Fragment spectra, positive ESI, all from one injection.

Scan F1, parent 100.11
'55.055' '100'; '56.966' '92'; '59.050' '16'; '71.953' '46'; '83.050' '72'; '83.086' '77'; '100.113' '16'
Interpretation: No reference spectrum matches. No formula scored well. RT 38.5 min.

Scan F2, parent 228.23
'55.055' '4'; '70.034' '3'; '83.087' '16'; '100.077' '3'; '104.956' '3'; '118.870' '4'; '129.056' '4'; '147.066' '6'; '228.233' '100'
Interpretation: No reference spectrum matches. No formula scored well. RT 38.8 min.

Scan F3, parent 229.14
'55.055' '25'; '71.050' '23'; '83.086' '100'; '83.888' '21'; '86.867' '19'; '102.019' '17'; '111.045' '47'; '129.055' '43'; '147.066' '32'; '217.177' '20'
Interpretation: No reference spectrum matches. No formula scored well. RT 37.4 min.

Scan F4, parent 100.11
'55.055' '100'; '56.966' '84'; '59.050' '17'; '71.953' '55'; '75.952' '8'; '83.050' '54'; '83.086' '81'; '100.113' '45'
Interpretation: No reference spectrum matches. No formula scored well. RT 39.4 min.

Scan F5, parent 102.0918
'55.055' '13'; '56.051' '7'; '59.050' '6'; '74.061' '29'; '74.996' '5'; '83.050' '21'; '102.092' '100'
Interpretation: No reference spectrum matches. No formula scored well. Low-mass fragments fit 74.061 C3H8NO+. RT 39.6 min.

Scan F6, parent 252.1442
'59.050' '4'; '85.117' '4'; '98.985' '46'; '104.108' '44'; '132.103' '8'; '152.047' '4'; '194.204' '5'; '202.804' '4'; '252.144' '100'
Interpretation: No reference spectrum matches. No formula scored well. Low-mass fragments fit 132.103 C6H14NO2+, 104.108 C5H14NO+, 59.050 C3H7O+. Often a marker: 104.108 (choline); isomers are possible. RT 39.3 min.

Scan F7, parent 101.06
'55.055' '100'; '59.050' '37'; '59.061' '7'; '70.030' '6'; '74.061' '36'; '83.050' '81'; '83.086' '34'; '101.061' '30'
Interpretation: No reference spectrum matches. No formula scored well. Low-mass fragments fit 83.050 C5H7O+, 70.030 C3H4NO+, 59.061 C2H7N2+, 59.050 C3H7O+, 55.055 C4H7+. RT 39.4 min.

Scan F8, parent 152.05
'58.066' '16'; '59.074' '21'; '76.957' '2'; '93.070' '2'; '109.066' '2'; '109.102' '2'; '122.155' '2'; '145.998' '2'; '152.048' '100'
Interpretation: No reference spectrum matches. No formula scored well. RT 37.7 min.

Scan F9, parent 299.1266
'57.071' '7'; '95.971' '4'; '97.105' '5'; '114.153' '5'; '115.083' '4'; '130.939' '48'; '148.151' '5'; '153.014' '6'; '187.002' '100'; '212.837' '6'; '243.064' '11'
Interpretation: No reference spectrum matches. No formula scored well. Low-mass fragments fit 57.071 C4H9+. RT 39.7 min.

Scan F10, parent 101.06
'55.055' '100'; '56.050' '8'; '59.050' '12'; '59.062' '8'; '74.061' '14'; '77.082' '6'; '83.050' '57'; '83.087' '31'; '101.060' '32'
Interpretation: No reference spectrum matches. No formula scored well. Low-mass fragments fit 83.050 C5H7O+, 59.050 C3H7O+, 56.050 C3H6N+. RT 37.7 min.

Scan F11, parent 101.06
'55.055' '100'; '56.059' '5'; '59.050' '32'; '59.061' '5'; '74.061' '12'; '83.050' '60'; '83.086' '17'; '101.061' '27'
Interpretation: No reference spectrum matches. No formula scored well. Low-mass fragments fit 83.050 C5H7O+, 59.061 C2H7N2+, 59.050 C3H7O+. RT 38.7 min.

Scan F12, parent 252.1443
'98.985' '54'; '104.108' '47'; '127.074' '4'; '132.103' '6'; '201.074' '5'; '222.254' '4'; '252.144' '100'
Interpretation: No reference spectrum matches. No formula scored well. Low-mass fragments fit 132.103 C6H14NO2+, 104.108 C5H14NO+. Often a marker: 104.108 (choline); isomers are possible. RT 39.0 min.

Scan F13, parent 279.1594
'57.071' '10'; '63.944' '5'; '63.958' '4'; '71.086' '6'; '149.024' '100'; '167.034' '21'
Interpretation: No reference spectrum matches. No formula scored well. Low-mass fragments fit 71.086 C5H11+, 57.071 C4H9+. RT 38.7 min.

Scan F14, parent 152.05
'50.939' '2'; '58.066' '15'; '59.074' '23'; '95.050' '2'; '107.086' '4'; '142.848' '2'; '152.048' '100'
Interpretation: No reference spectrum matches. No formula scored well. RT 40.3 min.

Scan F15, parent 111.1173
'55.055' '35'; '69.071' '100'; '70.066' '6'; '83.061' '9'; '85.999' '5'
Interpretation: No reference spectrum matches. No formula scored well. Low-mass fragments fit 69.071 C5H9+, 55.055 C4H7+. RT 38.2 min.

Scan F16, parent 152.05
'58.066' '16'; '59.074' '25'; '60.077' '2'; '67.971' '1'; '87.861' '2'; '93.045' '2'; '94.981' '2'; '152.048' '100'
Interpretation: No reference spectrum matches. No formula scored well. Low-mass fragments fit 58.066 C3H8N+. RT 37.2 min.

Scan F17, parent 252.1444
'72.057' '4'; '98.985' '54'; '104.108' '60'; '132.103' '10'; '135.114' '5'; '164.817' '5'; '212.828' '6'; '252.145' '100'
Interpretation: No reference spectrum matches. No formula scored well. Low-mass fragments fit 132.103 C6H14NO2+, 104.108 C5H14NO+. Often a marker: 104.108 (choline); isomers are possible. RT 38.1 min.

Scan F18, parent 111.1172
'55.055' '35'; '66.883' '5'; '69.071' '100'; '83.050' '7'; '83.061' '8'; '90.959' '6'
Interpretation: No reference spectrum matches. No formula scored well. Low-mass fragments fit 69.071 C5H9+. RT 39.8 min.

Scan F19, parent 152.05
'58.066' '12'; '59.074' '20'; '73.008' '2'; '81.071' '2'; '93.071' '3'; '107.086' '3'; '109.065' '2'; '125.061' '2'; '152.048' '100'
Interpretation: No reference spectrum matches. No formula scored well. RT 38.7 min.

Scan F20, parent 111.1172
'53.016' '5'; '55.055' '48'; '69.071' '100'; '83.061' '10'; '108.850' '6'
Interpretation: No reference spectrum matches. No formula scored well. Low-mass fragments fit 69.071 C5H9+. RT 39.0 min.

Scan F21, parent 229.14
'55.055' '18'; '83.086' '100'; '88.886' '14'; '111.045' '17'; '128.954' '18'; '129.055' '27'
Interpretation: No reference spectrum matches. No formula scored well. RT 39.6 min.

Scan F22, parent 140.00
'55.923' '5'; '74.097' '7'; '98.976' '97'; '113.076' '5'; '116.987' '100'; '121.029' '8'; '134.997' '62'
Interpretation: Likely inorganic or metal-containing ion. (p = 0.80). RT 37.0 min.

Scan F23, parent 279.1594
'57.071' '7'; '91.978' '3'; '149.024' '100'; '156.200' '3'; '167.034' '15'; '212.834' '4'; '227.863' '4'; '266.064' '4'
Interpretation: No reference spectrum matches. No formula scored well. Low-mass fragments fit 57.071 C4H9+. RT 39.0 min.

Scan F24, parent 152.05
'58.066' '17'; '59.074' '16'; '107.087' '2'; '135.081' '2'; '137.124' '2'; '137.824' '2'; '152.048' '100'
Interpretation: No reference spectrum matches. No formula scored well. Low-mass fragments fit 58.066 C3H8N+. RT 39.4 min.

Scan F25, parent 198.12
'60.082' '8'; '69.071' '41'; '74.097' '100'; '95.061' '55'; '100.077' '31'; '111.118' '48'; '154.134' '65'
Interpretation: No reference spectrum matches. No formula scored well. RT 40.3 min.

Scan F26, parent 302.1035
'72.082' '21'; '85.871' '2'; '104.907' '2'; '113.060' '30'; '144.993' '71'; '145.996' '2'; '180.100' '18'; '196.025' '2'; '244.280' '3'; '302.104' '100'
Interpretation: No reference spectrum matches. No formula scored well. Low-mass fragments fit 113.060 C6H9O2+, 72.082 C4H10N+. RT 40.4 min.

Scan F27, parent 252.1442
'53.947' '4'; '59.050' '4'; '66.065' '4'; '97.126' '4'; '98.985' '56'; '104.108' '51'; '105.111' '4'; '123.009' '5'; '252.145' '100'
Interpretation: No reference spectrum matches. No formula scored well. Low-mass fragments fit 104.108 C5H14NO+, 59.050 C3H7O+. Often a marker: 104.108 (choline); isomers are possible. RT 40.0 min.

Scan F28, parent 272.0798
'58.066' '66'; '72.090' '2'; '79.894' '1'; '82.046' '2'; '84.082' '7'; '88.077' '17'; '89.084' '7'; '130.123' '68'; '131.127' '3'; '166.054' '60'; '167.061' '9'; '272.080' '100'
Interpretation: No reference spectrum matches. No formula scored well. Low-mass fragments fit 88.077 C4H10NO+, 84.082 C5H10N+, 58.066 C3H8N+. RT 40.4 min.

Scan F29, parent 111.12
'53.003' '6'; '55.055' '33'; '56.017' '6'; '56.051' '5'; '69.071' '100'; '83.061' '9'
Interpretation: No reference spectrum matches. No formula scored well. RT 37.6 min.

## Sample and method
Acquired on: Q Exactive
Study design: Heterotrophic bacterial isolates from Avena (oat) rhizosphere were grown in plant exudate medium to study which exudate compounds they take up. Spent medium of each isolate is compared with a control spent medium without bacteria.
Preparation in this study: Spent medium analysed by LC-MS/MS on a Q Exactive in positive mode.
Treatment: no bacteria (control)
Material: spent medium
Method: Q Exactive, positive mode, LC-MS/MS
Run type: medium control
Project: Avena isolates exudates uptake
